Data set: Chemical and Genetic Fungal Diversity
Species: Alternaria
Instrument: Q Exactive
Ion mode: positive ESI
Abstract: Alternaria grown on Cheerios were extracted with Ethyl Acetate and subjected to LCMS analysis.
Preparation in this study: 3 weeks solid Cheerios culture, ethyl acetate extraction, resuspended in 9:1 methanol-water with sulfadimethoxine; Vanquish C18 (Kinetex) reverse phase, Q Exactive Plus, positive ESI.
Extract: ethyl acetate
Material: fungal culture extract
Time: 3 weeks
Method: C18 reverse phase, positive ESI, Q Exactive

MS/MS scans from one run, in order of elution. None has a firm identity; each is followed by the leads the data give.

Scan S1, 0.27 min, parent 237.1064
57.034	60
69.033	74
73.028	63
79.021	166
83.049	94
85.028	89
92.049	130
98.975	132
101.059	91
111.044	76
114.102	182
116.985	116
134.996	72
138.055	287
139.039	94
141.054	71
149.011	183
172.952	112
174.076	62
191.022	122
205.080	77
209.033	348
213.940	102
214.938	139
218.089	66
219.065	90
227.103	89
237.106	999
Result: Composition C7H14N6NaO2+; not identified further. This ion alone may not settle the call.

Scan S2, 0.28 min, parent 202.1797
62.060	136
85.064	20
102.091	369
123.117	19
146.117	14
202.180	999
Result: [M+H]+ of C11H23NO2, probably 4-Hydroxy-1-(2-hydroxyethyl)-2,2,6,6-tetramethylpiperidine, CC1(C)CC(O)CC(C)(C)N1CCO. Confidence 0.78.
Annotated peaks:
62.060: C2H8NO+ (loss of C9H16O)
85.064: C5H9O+ (loss of C6H15NO)
102.091: C5H12NO+ (loss of C6H12O)
123.117: C9H15+ (loss of C2H9NO2)
202.180: precursor
Candidates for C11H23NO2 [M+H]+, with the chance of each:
4-Hydroxy-1-(2-hydroxyethyl)-2,2,6,6-tetramethylpiperidine, CC1(C)CC(O)CC(C)(C)N1CCO (78%)
1-(2-hydroxyethyl)-2,2,5,6-tetramethylpiperidin-4-ol, CC1C(O)CC(C)(C)N(CCO)C1C (4%)
1-(2-hydroxyethyl)-2,2,5,5-tetramethylpiperidin-4-ol, CC1(C)CN(CCO)C(C)(C)CC1O (4%)
not listed (14%)

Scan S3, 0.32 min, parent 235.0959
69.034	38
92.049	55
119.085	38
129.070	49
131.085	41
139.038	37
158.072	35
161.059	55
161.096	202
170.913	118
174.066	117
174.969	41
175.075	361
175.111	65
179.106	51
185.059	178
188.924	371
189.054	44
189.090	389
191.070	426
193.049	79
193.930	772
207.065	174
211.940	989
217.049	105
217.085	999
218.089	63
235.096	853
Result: Likely formula C13H14O4 ([M+H]+, ion C13H15O4+). Confidence 0.85.
Annotated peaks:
129.070: C10H9+ (loss of C3H6O4)
131.085: C10H11+ (loss of C3H4O4)
161.059: C10H9O2+ (loss of C3H6O2)
161.096: C11H13O+ (loss of C2H2O3)
174.066: C11H10O2+•
175.075: C11H11O2+ (loss of C2H4O2)
179.106: C11H15O2+ (loss of C2O2)
185.059: C12H9O2+ (loss of CH6O2)
189.054: C11H9O3+ (loss of C2H6O)
189.090: C12H13O2+ (loss of CH2O2)
191.070: C11H11O3+ (loss of C2H4O)
193.049: C10H9O4+ (loss of C3H6)
207.065: C11H11O4+ (loss of C2H4)
217.085: C13H13O3+ (loss of H2O)
235.096: precursor

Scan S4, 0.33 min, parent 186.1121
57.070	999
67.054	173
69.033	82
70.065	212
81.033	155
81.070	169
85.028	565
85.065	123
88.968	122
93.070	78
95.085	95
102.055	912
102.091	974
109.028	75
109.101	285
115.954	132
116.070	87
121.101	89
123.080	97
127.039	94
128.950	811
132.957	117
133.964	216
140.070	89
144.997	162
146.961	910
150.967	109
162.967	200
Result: Likely formula C9H15NO3 ([M+H]+, ion C9H16NO3+). Confidence 0.76.
Annotated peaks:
57.070: C4H9+ (loss of C5H7NO3)
67.054: C5H7+ (loss of C4H9NO3)
69.033: C4H5O+ (loss of C5H11NO2)
70.065: C4H8N+ (loss of C5H8O3)
81.033: C5H5O+ (loss of C4H11NO2)
81.070: C6H9+ (loss of C3H7NO3)
85.028: C4H5O2+ (loss of C5H11NO)
85.065: C5H9O+ (loss of C4H7NO2)
93.070: C7H9+ (loss of C2H7NO3)
95.085: C7H11+ (loss of C2H5NO3)
102.055: C4H8NO2+ (loss of C5H8O)
102.091: C5H12NO+ (loss of C4H4O2)
109.028: C6H5O2+ (loss of C3H11NO)
109.101: C8H13+ (loss of CH3NO3)
116.070: C5H10NO2+ (loss of C4H6O)
123.080: C8H11O+ (loss of CH5NO2)
127.039: C6H7O3+ (loss of C3H9N)
140.070: C7H10NO2+ (loss of C2H6O)
Candidates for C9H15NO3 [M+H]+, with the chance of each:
CC(=O)CC(=O)NC(=O)CC(C)C (in silico) (7%)
2-methyl-N-(3-oxobutanoyl)butanamide, CCC(C)C(=O)NC(=O)CC(C)=O (6%)
N-(3-oxobutanoyl)pentanamide, CCCCC(=O)NC(=O)CC(C)=O (4%)
not listed (83%)

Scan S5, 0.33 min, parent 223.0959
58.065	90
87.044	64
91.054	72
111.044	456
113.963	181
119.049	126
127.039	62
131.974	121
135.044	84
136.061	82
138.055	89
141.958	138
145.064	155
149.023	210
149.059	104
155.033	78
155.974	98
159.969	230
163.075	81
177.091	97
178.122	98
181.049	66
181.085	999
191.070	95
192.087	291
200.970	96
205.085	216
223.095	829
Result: Likely formula C12H14O4 ([M+H]+, ion C12H15O4+). Confidence 0.86.
Annotated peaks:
87.044: C4H7O2+ (loss of C8H8O2)
91.054: C7H7+ (loss of C5H8O4)
111.044: C6H7O2+ (loss of C6H8O2)
119.049: C8H7O+ (loss of C4H8O3)
127.039: C6H7O3+ (loss of C6H8O)
135.044: C8H7O2+ (loss of C4H8O2)
145.064: C10H9O+ (loss of C2H6O3)
149.023: C8H5O3+ (loss of C4H10O)
149.059: C9H9O2+ (loss of C3H6O2)
155.033: C7H7O4+ (loss of C5H8)
163.075: C10H11O2+ (loss of C2H4O2)
177.091: C11H13O2+ (loss of CH2O2)
181.049: C9H9O4+ (loss of C3H6)
181.085: C10H13O3+ (loss of C2H2O)
191.070: C11H11O3+ (loss of CH4O)
205.085: C12H13O3+ (loss of H2O)
223.095: precursor

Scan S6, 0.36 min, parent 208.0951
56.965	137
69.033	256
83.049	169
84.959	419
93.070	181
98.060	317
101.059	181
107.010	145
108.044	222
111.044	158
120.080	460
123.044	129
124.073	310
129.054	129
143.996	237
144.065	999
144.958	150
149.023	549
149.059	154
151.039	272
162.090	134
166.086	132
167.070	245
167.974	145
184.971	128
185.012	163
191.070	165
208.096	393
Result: Precursor loses NH3 to 191.070, C2H2O to 166.086, CH2O2 to 162.090, C3H9N to 149.023. By mass alone: 144.065 C6H10NO3+, 129.054 C6H9O3+, 123.044 C7H7O2+, 120.080 C8H10N+, 111.044 C6H7O2+, 108.044 C6H6NO+, 101.059 C5H9O2+, 98.060 C5H8NO+, 93.070 C7H9+, 83.049 C5H7O+, 69.033 C4H5O+. Often a marker: 120.080 (phenylalanine immonium); isomers are possible. No formula scored well. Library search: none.

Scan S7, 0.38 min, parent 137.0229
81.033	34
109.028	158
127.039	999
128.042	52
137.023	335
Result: Composition C7H5O3+; not identified further. Much of the strong signal is not assigned to this ion.

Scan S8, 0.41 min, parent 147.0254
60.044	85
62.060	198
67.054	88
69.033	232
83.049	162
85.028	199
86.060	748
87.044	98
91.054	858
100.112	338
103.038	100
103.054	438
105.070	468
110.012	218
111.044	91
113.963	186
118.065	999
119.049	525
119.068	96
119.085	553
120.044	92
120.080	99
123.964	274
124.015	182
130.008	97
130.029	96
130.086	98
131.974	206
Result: No formula scored well. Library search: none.

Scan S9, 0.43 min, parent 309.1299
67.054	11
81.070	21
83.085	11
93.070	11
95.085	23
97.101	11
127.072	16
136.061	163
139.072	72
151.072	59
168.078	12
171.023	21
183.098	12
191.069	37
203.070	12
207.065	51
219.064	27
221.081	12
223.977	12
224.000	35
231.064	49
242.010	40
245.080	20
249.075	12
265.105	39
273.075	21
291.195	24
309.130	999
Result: Likely formula C12H16N6O4 ([M+H]+, ion C12H17N6O4+). This scan alone may not settle the call. Confidence 0.74.
Annotated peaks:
67.054: C5H7+
81.070: C6H9+
83.085: C6H11+
93.070: C7H9+
95.085: C7H11+
97.101: C7H13+
136.061: C5H6N5+ (loss of C7H11NO4)
183.098: C6H11N6O+ (loss of C6H6O3)
231.064: C11H9N3O3+•
309.130: precursor
Candidates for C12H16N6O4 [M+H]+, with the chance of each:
NECA, CCNC(=O)C1OC(n2cnc3c(N)ncnc32)C(O)C1O (22%)
not listed (78%)

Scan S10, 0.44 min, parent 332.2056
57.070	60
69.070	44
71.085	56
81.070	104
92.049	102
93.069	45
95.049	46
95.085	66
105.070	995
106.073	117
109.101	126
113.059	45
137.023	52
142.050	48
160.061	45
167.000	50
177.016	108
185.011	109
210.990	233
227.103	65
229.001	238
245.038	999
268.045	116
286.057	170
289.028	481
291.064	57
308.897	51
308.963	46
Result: Best ion formula, uncertain: C16H30NO6+. This scan alone may not settle the call. Much of the strong signal is not assigned to this ion.

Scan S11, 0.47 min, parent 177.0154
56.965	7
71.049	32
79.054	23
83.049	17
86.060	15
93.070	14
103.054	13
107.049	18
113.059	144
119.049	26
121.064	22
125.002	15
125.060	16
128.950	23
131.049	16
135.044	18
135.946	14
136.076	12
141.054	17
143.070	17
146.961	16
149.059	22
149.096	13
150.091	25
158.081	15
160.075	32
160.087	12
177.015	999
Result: Best ion formula, uncertain: C7H6NaO4+. This scan alone may not settle the call.

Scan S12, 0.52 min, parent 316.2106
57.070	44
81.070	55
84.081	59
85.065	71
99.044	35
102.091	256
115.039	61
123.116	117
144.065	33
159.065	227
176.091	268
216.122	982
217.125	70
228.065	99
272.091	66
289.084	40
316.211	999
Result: Tentatively COC(=O)CCC(=O)OCCN1C(C)(C)CC(O)CC1(C)C (C16H29NO5, [M+H]+). Confidence 0.63.
Annotated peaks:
57.070: C4H9+
81.070: C6H9+
84.081: C5H10N+
85.065: C5H9O+
102.091: C5H12NO+
115.039: C5H7O3+
123.116: C9H15+ (loss of C7H15NO5)
159.065: C7H11O4+ (loss of C9H19NO)
176.091: C7H14NO4+ (loss of C9H16O)
216.122: C10H18NO4+ (loss of C6H12O)
316.211: precursor
Candidates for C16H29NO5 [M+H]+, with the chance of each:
COC(=O)CCC(=O)OCCN1C(C)(C)CC(O)CC1(C)C (63%)
C=C(CC(=O)OC)OOCCN1C(C)(C)CC(O)CC1(C)C (6%)
COC(=O)CCC(=O)OCCN1C(C)(C)CCC(O)C1(C)C (3%)
not listed (28%)

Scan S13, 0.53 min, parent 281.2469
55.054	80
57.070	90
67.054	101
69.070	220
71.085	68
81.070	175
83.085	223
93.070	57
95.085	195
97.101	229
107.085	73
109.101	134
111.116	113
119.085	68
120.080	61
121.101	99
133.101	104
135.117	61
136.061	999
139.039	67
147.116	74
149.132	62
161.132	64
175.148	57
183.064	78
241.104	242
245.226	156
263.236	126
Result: Composition C18H33O2+; not identified further. Confidence 1.00.
Annotated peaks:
55.054: C4H7+
57.070: C4H9+
67.054: C5H7+
69.070: C5H9+
71.085: C5H11+
81.070: C6H9+
83.085: C6H11+ (loss of C12H22O2)
93.070: C7H9+ (loss of C11H24O2)
95.085: C7H11+ (loss of C11H22O2)
97.101: C7H13+ (loss of C11H20O2)
107.085: C8H11+ (loss of C10H22O2)
109.101: C8H13+ (loss of C10H20O2)
111.116: C8H15+ (loss of C10H18O2)
119.085: C9H11+ (loss of C9H22O2)
133.101: C10H13+ (loss of C8H20O2)
135.117: C10H15+ (loss of C8H18O2)
147.116: C11H15+ (loss of C7H18O2)
149.132: C11H17+ (loss of C7H16O2)
245.226: C18H29+ (loss of 2 H2O)
263.236: C18H31O+ (loss of H2O)

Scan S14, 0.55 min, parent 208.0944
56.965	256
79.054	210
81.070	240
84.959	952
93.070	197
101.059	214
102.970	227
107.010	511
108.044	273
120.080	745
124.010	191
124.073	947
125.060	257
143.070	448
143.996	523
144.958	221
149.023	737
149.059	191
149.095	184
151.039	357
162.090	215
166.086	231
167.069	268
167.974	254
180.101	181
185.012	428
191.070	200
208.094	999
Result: Best ion formula, uncertain: C9H15NNaO3+. This ion alone may not settle the call. Confidence 0.57.
Annotated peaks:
79.054: C6H7+ (loss of C3H8NNaO3)
81.070: C6H9+ (loss of C3H6NNaO3)
93.070: C7H9+ (loss of C2H6NNaO3)
101.059: C5H9O2+ (loss of C4H6NNaO)
107.010: C4H4NaO2+ (loss of C5H11NO)
108.044: C6H6NO+ (loss of C3H9NaO2)
120.080: C8H10N+ (loss of CH5NaO3)
124.073: C5H11NNaO+ (loss of C4H4O2)
125.060: C7H9O2+ (loss of C2H6NNaO)
143.070: C7H11O3+ (loss of C2H4NNa)
149.059: C9H9O2+ (loss of H6NNaO)
166.086: C9H12NO2+ (loss of H3NaO)
167.069: C9H11O3+ (loss of H4NNa)
208.094: precursor

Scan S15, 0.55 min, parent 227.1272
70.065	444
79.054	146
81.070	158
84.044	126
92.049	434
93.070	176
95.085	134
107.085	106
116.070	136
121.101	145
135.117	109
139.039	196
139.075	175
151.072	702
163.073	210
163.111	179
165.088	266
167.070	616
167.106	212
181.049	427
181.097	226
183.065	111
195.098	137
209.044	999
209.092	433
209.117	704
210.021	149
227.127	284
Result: Precursor loses H2O to 209.117, C2H4O2 to 167.106, CH2O2 + H2O to 163.111, C6H10O4 to 81.070. By mass alone: 163.111 C11H15O+, 139.075 C8H11O2+, 139.039 C7H7O3+, 135.117 C10H15+, 107.085 C8H11+, 95.085 C7H11+, 93.070 C7H9+, 92.049 C6H6N+, 81.070 C6H9+, 79.054 C6H7+, 70.065 C4H8N+. Often a marker: 70.065 (proline immonium); isomers are possible. No formula scored well. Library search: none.

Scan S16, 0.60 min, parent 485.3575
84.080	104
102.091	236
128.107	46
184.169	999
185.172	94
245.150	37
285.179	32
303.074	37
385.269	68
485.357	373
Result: Best ion formula, uncertain: C26H49N2O6+. Confidence 0.50.
Annotated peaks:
84.080: C5H10N+
102.091: C5H12NO+
128.107: C7H14NO+
184.169: C11H22NO+
385.269: C20H37N2O5+ (loss of C6H12O)
485.357: precursor
Candidates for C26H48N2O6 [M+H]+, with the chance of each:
CC1(C)CC(O)CC(C)(C)N1CCOC(=O)CCC(=O)OCCN1C(C)(C)CC(O)CC1(C)C (in silico) (16%)
not listed (84%)

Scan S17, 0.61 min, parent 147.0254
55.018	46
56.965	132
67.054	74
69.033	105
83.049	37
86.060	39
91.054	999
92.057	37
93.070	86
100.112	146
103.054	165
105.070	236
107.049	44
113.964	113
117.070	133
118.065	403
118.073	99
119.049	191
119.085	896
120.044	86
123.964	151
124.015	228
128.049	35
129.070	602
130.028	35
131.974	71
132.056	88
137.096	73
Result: No formula scored well. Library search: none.

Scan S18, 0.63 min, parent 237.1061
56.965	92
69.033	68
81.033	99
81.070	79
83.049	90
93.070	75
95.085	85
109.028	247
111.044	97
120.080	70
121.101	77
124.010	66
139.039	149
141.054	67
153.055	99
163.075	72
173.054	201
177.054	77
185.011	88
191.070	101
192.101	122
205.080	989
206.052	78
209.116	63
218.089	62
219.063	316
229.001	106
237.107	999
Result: Precursor loses CH4O to 205.080. By mass alone: 120.080 C8H10N+, 95.085 C7H11+, 93.070 C7H9+, 83.049 C5H7O+, 81.070 C6H9+, 81.033 C5H5O+, 69.033 C4H5O+. No formula scored well. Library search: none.

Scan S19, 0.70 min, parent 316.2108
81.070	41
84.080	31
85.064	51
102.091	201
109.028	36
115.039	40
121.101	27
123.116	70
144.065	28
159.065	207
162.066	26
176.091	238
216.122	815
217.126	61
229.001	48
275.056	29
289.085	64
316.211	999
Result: Tentatively COC(=O)CCC(=O)OCCN1C(C)(C)CC(O)CC1(C)C (C16H29NO5, [M+H]+). Confidence 0.63.
Annotated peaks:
81.070: C6H9+
85.064: C5H9O+
102.091: C5H12NO+
109.028: C6H5O2+
115.039: C5H7O3+
123.116: C9H15+ (loss of C7H15NO5)
159.065: C7H11O4+ (loss of C9H19NO)
176.091: C7H14NO4+ (loss of C9H16O)
216.122: C10H18NO4+ (loss of C6H12O)
316.211: precursor
Candidates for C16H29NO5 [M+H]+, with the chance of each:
COC(=O)CCC(=O)OCCN1C(C)(C)CC(O)CC1(C)C (63%)
C=C(CC(=O)OC)OOCCN1C(C)(C)CC(O)CC1(C)C (6%)
COC(=O)CCC(=O)OCCN1C(C)(C)CCC(O)C1(C)C (3%)
not listed (28%)
